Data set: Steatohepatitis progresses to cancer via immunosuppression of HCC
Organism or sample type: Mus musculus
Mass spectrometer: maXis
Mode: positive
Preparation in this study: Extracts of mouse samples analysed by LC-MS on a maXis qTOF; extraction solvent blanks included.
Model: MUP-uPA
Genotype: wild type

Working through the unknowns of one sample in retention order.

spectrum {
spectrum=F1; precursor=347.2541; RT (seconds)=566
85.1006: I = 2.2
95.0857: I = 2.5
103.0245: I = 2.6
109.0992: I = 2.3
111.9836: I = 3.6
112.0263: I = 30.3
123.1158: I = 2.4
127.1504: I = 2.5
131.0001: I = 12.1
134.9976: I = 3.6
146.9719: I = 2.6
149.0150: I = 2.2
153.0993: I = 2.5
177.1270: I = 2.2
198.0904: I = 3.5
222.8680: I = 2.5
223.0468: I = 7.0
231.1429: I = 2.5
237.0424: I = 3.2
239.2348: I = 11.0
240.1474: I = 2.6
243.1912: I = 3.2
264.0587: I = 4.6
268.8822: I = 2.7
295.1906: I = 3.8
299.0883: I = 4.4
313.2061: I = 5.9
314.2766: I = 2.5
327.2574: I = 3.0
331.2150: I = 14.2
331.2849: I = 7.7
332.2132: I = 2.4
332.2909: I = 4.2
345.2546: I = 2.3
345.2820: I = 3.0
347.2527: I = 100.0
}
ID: Best ion formula, uncertain: C22H35O3+. This scan alone may not settle the call.

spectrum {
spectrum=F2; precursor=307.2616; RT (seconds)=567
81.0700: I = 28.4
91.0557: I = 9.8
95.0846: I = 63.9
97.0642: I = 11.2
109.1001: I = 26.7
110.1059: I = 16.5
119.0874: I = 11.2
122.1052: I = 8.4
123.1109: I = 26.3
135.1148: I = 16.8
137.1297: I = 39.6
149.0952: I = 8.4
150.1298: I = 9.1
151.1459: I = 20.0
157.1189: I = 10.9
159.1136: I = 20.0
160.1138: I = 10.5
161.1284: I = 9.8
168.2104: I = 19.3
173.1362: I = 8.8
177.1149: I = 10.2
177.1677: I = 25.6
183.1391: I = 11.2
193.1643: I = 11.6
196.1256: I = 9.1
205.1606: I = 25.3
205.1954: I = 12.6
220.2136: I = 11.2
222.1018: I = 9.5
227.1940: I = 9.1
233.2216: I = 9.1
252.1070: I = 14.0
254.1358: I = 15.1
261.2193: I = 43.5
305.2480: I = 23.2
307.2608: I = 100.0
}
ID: Tentatively the lipid FA 18:3 ethyl ester (C20H34O2, [M+H]+).

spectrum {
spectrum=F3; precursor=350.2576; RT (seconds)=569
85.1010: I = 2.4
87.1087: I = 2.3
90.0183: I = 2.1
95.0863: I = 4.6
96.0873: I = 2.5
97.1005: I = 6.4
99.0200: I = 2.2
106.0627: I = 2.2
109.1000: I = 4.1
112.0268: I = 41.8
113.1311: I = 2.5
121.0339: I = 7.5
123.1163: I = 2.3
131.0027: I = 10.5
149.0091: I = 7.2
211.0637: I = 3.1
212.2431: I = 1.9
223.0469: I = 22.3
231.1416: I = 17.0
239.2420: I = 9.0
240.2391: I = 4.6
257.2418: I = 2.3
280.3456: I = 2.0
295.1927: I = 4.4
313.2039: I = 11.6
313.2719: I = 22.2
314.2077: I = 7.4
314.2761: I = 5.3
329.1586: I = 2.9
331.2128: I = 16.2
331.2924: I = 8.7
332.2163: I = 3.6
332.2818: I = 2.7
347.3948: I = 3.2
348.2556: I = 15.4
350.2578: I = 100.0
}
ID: Small ions: 113.1311 C8H17+, 97.1005 C7H13+, 95.0863 C7H11+, 85.1010 C6H13+. No formula scored well. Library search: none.

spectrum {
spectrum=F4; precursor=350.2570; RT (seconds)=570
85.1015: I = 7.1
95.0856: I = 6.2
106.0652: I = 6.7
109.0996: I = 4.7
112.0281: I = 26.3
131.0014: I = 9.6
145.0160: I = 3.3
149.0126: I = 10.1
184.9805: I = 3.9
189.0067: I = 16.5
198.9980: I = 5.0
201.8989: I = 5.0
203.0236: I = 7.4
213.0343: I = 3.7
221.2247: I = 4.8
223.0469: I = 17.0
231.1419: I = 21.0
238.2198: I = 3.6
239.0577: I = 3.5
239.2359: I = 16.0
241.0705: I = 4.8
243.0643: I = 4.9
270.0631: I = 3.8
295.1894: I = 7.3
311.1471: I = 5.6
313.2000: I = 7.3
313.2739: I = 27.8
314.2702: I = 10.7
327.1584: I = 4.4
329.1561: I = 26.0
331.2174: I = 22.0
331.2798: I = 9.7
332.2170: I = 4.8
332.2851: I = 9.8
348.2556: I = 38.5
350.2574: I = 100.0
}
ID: Small ions: 95.0856 C7H11+, 85.1015 C6H13+. No formula scored well. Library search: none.

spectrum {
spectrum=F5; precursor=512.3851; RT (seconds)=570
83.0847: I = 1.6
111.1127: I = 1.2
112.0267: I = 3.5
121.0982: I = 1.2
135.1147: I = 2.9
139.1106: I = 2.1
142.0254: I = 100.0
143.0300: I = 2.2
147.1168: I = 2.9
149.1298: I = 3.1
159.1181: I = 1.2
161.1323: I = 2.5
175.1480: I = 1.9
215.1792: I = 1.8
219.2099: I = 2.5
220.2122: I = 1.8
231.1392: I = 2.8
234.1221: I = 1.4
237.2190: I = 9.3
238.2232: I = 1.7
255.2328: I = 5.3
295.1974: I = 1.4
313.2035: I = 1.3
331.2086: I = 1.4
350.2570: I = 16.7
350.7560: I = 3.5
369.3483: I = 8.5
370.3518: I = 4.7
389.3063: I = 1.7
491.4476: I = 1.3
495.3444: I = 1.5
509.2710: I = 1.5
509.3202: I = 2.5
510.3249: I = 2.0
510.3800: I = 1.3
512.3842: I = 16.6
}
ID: C29H55NO4P+; most likely C29H54NO4P as [M+H]+. No structure assigned. Class: Steroids and steroid derivatives. Estimated probability 0.77.
Fragment ions: 369.3483 C27H45+ | 237.2190 C16H29O+ | 142.0254 C2H9NO4P+
Ranked candidates for C29H54NO4P [M+H]+: CC(C)CCCC(C)C1CCC2C3CCC4CC(OP(=O)(O)OCCN)CCC4(C)C3CCC12C (in silico) 0.16 | none of these 0.84

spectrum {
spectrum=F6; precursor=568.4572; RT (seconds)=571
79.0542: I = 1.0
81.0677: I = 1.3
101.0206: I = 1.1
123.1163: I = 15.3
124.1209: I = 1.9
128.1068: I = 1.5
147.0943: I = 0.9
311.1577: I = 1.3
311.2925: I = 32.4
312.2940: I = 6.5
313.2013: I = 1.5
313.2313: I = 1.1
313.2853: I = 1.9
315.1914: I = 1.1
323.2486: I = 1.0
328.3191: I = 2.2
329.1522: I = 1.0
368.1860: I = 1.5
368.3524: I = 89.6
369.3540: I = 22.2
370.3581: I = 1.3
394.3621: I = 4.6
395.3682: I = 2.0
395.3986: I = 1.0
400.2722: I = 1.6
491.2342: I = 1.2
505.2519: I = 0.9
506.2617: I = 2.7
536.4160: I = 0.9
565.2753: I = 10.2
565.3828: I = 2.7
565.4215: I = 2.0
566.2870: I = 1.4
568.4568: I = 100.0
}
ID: C33H62NO6+; most likely C33H61NO6 as [M+H]+. No structure assigned. Estimated probability 0.87.
Fragment ions: 568.4568 C33H62NO6+ precursor | 394.3621 C25H48NO2+ | 368.3524 C23H46NO2+ | 311.2925 C20H39O2+ | 123.1163 C9H15+
Ranked candidates for C33H61NO6 [M+H]+: CCCCCCCCCCCCCCCCCC(=O)OCCN1C(C)(C)CC(OC(=O)CCC(=O)O)CC1(C)C (in silico) 0.22 | none of these 0.78

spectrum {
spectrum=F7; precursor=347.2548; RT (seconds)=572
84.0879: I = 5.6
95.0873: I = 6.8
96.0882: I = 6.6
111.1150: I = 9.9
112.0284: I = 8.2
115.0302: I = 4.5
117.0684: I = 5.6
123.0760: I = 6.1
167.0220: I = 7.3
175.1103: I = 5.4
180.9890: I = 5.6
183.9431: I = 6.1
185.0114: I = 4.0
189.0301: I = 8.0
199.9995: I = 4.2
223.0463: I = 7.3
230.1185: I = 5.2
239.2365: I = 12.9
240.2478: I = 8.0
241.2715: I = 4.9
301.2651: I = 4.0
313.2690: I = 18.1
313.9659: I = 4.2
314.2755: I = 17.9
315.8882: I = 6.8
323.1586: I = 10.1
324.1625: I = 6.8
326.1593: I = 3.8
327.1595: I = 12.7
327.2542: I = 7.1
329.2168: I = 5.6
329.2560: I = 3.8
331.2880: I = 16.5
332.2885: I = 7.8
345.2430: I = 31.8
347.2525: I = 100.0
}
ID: Neutral losses: H2S to 313.2690. Small ions: 111.1150 C8H15+. No formula scored well. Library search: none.

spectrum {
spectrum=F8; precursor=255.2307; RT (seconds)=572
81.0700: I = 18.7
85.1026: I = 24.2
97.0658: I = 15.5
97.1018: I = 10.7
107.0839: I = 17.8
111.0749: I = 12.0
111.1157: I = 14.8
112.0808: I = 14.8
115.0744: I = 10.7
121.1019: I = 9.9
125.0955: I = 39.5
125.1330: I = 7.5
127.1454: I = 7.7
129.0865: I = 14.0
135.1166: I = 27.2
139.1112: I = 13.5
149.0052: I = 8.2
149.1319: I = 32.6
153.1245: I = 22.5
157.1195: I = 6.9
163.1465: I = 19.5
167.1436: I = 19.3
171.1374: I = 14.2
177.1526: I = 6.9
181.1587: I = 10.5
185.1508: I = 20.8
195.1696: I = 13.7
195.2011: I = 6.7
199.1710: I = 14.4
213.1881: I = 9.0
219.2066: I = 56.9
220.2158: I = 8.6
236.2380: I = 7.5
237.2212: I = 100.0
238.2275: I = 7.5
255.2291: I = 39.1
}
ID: Tentatively the lipid FA 16:1 (C16H30O2, [M+H]+). Estimated probability 0.56.
Fragment ions: 255.2291 C16H31O2+ precursor | 237.2212 C16H29O+ | 185.1508 C11H21O2+ | 181.1587 C12H21O+ | 171.1374 C10H19O2+ | 167.1436 C11H19O+ | 139.1112 C9H15O+ | 135.1166 C10H15+ | 125.1330 C9H17+ | 125.0955 C8H13O+ | 121.1019 C9H13+ | 115.0744 C6H11O2+ | 111.1157 C8H15+ | 107.0839 C8H11+ | 97.1018 C7H13+ | 97.0658 C6H9O+ | 81.0700 C6H9+

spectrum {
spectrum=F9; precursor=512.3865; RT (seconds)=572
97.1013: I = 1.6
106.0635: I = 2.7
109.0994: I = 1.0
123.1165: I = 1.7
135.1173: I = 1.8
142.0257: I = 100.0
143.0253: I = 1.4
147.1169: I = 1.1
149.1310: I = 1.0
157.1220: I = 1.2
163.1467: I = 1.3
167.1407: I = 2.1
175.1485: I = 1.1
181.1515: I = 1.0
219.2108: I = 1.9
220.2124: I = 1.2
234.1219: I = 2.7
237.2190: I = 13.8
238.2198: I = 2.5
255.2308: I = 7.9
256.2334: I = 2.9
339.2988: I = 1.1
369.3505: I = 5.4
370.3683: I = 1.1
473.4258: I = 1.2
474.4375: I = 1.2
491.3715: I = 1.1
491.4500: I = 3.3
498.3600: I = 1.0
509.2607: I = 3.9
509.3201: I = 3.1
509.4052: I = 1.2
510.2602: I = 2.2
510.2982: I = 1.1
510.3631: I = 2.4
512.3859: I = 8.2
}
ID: Best ion formula, uncertain: C29H55NO4P+. This scan alone may not settle the call. Estimated probability 0.74.
Fragment ions: 512.3859 C29H55NO4P+ precursor | 369.3505 C27H45+ | 237.2190 C16H29O+

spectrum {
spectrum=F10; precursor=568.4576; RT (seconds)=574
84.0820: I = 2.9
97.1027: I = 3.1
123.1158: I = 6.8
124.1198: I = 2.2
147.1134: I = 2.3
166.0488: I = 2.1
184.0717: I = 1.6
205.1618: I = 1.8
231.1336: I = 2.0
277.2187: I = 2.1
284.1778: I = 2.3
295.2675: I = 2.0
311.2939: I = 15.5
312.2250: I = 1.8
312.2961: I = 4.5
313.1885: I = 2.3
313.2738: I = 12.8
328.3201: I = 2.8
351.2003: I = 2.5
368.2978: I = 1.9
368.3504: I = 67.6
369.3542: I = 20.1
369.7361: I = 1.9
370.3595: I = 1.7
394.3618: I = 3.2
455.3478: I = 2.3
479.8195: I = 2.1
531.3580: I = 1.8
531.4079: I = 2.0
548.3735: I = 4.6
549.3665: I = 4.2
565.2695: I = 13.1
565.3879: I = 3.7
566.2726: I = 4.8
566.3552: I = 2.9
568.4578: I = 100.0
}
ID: C33H62NO6+; most likely C33H61NO6 as [M+H]+. No structure assigned. Estimated probability 0.77.
Fragment ions: 568.4578 C33H62NO6+ precursor | 394.3618 C25H48NO2+ | 368.3504 C23H46NO2+ | 328.3201 C20H42NO2+ | 313.2738 C19H37O3+ | 311.2939 C20H39O2+ | 123.1158 C9H15+ | 84.0820 C5H10N+
Ranked candidates for C33H61NO6 [M+H]+: CCCCCCCCCCCCCCCCCC(=O)OCCN1C(C)(C)CC(OC(=O)CCC(=O)O)CC1(C)C (in silico) 0.21 | none of these 0.79

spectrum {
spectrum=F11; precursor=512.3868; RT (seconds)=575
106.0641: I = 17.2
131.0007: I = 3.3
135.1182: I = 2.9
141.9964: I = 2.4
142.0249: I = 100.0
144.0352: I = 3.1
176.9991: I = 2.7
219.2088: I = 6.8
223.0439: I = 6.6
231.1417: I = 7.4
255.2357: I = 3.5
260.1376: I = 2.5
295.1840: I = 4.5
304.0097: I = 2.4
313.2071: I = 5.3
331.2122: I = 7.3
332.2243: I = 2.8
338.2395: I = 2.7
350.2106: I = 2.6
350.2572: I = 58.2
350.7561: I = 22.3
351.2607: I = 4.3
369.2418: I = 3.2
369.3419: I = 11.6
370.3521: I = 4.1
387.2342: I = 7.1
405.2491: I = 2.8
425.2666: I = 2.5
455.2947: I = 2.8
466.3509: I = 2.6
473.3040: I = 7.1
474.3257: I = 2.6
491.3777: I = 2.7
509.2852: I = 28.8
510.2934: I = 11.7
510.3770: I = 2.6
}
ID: C29H55NO4P+; most likely C29H54NO4P as [M+H]+. No structure assigned. Class: Steroids and steroid derivatives. This scan alone may not settle the call. Estimated probability 0.74.
Fragment ions: 219.2088 C16H27+ | 142.0249 C2H9NO4P+ | 106.0641 C7H8N+
Ranked candidates for C29H54NO4P [M+H]+: CC(C)CCCC(C)C1CCC2C3CCC4CC(OP(=O)(O)OCCN)CCC4(C)C3CCC12C (in silico) 0.12 | none of these 0.88

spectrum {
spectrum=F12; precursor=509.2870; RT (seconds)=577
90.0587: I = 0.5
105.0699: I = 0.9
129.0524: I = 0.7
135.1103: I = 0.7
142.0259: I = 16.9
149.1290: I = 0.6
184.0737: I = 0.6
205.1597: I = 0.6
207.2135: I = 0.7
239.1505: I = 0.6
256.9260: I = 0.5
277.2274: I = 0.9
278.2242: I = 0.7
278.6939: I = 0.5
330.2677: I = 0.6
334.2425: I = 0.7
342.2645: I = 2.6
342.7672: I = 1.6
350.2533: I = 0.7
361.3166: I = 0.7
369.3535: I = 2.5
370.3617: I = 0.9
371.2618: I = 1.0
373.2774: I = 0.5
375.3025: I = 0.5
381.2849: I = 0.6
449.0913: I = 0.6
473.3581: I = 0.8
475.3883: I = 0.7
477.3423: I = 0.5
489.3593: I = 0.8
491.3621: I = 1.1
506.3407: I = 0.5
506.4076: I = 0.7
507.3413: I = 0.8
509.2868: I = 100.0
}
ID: Best ion formula, uncertain: C29H42NaO6+. This scan alone may not settle the call. Estimated probability 0.82.
Fragment ions: 509.2868 C29H42NaO6+ precursor | 105.0699 C8H9+

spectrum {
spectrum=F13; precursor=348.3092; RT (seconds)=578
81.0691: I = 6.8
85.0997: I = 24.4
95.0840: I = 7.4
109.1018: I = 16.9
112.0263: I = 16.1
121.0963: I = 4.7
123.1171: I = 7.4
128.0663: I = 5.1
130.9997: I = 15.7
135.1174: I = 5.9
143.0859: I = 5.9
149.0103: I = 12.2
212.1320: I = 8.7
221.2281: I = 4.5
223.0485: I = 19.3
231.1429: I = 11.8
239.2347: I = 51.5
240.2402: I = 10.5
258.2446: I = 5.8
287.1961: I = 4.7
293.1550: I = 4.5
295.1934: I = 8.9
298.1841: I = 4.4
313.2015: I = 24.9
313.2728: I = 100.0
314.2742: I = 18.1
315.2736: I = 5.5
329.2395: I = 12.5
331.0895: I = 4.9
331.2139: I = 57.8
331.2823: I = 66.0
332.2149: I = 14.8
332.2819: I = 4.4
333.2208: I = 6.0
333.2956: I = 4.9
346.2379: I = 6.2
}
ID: Likely the lipid MG 16:0 (C19H38O4, [M+NH4]+). Estimated probability 0.76.
Fragment ions: 331.2823 C19H39O4+ | 313.2728 C19H37O3+ | 239.2347 C16H31O+ | 135.1174 C10H15+ | 123.1171 C9H15+ | 109.1018 C8H13+ | 95.0840 C7H11+ | 85.0997 C6H13+ | 81.0691 C6H9+

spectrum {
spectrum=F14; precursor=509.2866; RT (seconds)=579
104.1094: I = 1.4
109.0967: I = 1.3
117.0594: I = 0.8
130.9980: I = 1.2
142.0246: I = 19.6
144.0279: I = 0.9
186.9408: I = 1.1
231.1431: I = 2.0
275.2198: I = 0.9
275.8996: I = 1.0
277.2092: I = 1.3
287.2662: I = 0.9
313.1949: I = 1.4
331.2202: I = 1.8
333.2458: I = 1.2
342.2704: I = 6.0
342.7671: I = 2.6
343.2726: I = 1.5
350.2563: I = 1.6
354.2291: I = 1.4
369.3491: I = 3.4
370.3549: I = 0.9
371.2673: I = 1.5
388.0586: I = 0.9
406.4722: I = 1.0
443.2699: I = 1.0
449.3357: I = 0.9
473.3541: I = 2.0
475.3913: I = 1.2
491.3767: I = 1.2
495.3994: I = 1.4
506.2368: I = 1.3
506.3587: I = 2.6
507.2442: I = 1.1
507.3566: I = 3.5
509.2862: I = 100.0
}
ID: Best ion formula, uncertain: C29H42NaO6+. This scan alone may not settle the call. Estimated probability 0.84.
Fragment ions: 509.2862 C29H42NaO6+ precursor | 443.2699 C25H40NaO5+ | 331.2202 C19H32NaO3+ | 313.1949 C15H30NaO5+ | 277.2092 C16H30NaO2+ | 275.2198 C15H31O4+ | 130.9980 C4H3O5+

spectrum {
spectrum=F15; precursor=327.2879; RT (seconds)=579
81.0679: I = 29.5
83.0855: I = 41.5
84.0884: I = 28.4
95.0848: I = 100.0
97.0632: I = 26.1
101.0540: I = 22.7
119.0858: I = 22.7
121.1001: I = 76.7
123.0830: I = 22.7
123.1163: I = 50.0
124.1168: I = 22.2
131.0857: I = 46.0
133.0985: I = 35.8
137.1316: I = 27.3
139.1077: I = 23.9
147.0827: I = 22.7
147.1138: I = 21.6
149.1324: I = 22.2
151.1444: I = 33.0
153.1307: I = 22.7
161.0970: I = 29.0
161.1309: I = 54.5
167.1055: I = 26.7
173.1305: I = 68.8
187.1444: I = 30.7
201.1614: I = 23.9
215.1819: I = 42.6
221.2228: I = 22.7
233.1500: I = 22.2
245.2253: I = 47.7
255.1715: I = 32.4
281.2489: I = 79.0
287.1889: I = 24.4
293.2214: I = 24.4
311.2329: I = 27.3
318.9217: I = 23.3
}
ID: Best ion formula, uncertain: C20H39O3+. Estimated probability 0.79.
Fragment ions: 281.2489 C18H33O2+ | 245.2253 C18H29+ | 221.2228 C16H29+ | 173.1305 C13H17+ | 167.1055 C10H15O2+ | 161.1309 C12H17+ | 149.1324 C11H17+ | 137.1316 C10H17+ | 131.0857 C10H11+ | 123.1163 C9H15+ | 121.1001 C9H13+ | 119.0858 C9H11+ | 97.0632 C6H9O+ | 95.0848 C7H11+ | 83.0855 C6H11+ | 81.0679 C6H9+

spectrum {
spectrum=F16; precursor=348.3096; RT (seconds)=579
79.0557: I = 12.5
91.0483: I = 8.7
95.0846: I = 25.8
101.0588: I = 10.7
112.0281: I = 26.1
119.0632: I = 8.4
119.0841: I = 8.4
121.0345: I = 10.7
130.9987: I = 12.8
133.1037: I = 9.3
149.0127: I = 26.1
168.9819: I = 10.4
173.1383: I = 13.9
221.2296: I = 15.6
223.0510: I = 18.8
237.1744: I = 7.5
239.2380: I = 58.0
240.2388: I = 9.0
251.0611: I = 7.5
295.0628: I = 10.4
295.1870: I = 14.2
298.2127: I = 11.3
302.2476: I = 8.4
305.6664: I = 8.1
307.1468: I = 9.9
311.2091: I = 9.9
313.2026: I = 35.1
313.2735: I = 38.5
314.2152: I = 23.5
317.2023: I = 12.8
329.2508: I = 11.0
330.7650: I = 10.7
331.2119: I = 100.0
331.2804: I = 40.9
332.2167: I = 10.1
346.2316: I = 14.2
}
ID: Best ion formula, uncertain: C19H42NO4+. Much of the strong signal is not assigned to this ion.
